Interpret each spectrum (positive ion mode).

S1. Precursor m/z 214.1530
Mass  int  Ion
77.0417  5
85.0406  16  C3H5N2O+
88.1131  11  C5H14N+
89.1168  7
113.0348  20  C4H5N2O2+
127.0382  13
127.0867  38  C6H11N2O+ (C4H9NO lost)
155.0817  22  C7H11N2O2+ (C3H9N lost)
197.1283  50  C10H17N2O2+ (NH3 lost)
214.1550  100  C10H20N3O2+ (precursor)
ID: Best ion formula, uncertain: C10H20N3O2+. Estimated probability 0.74. Retention time: 830 s.

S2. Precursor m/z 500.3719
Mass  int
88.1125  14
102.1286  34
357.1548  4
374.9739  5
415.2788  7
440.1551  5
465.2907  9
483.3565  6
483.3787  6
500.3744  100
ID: Low-mass fragments fit 102.1286 C6H16N+, 88.1125 C5H14N+. Retention time: 837 s.

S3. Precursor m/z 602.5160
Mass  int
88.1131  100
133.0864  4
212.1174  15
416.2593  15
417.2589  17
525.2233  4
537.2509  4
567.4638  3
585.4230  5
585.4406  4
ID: Low-mass fragments fit 88.1131 C5H14N+. Ranked ion formulas (unconfirmed): C38H68NO4+, score 0.17. Retention time: 857 s.

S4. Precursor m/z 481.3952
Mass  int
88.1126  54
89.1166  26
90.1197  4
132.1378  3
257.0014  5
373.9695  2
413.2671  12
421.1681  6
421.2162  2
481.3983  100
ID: Low-mass fragments fit 132.1378 C7H18NO+, 88.1126 C5H14N+. Retention time: 886 s.

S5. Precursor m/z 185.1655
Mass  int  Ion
58.0672  9
84.0446  3  C4H6NO+
84.0819  70  C5H10N+
100.1118  7  C6H14N+ (C4H7NO lost)
101.1103  4
126.0914  13  C7H12NO+ (C3H9N lost)
143.0802  5
143.1162  4
167.1064  5
185.1646  100  C10H21N2O+ (precursor)
ID: Best ion formula, uncertain: C10H21N2O+. Estimated probability 0.89. Retention time: 916 s.

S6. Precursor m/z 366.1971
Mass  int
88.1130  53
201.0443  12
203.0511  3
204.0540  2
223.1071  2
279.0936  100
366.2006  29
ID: Low-mass fragments fit 88.1130 C5H14N+. Ranked ion formulas (unconfirmed): C25H24N3+, score 0.20. Retention time: 949 s.

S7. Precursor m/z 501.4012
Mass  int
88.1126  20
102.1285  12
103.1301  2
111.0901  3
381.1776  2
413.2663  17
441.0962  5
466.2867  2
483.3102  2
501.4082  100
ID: Low-mass fragments fit 102.1285 C6H16N+, 88.1126 C5H14N+. Retention time: 954 s.

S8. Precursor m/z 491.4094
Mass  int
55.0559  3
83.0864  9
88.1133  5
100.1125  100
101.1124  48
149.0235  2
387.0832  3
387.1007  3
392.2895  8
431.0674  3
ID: Low-mass fragments fit 100.1125 C6H14N+, 88.1133 C5H14N+, 83.0864 C6H11+. Retention time: 960 s.

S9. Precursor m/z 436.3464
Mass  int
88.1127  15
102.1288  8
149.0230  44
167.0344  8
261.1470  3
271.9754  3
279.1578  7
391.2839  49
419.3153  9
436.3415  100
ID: Low-mass fragments fit 102.1288 C6H16N+, 88.1127 C5H14N+. Retention time: 1002 s.

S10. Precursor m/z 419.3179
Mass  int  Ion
71.0869  12
88.1125  16
127.1469  8
149.0228  85  C8H5O3+
275.1638  13  C17H23O3+
293.1737  8  C17H25O4+
298.9428  7
314.9700  11
358.9510  9
419.3153  100  C26H43O4+ (precursor)
ID: Ion C26H43O4+, likely [M+H]+ of C26H42O4; structure open. A better scan would help confirm this. Estimated probability 0.78. Retention time: 1017 s.
Possible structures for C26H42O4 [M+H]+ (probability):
Diisononyl phthalate, CC(C)CCCCCCOC(=O)c1ccccc1C(=O)OCCCCCCC(C)C: 0.30
Bis(3,5,5-trimethylhexyl) phthalate, CC(CCOC(=O)c1ccccc1C(=O)OCCC(C)CC(C)(C)C)CC(C)(C)C: 0.06
Dinonyl phthalate, CCCCCCCCCOC(=O)c1ccccc1C(=O)OCCCCCCCCC: 0.03
none of these: 0.61

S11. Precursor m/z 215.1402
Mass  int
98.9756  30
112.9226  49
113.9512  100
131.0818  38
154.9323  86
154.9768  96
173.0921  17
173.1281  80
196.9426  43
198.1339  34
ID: Low-mass fragments fit 173.0921 C7H13N2O3+. Retention time: 1113 s.

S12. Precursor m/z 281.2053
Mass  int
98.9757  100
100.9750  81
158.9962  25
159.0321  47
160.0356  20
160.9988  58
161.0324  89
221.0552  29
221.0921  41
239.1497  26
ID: Unassigned. Retention time: 1169 s.

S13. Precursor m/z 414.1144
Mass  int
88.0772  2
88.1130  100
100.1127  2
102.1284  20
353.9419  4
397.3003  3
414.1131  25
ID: Low-mass fragments fit 102.1284 C6H16N+, 88.1130 C5H14N+. Ranked ion formulas (unconfirmed): C16H20N3O10+, score 0.35; C14H25NO11P+, score 0.19. Retention time: 1176 s.

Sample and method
Organism: Rattus norvegicus
Sex: Male
Material: plasma
Treatment: untrained control
Strain: low capacity runner (LCR)
Method: RP LC-QTOF
Time: 4 week of age
Title: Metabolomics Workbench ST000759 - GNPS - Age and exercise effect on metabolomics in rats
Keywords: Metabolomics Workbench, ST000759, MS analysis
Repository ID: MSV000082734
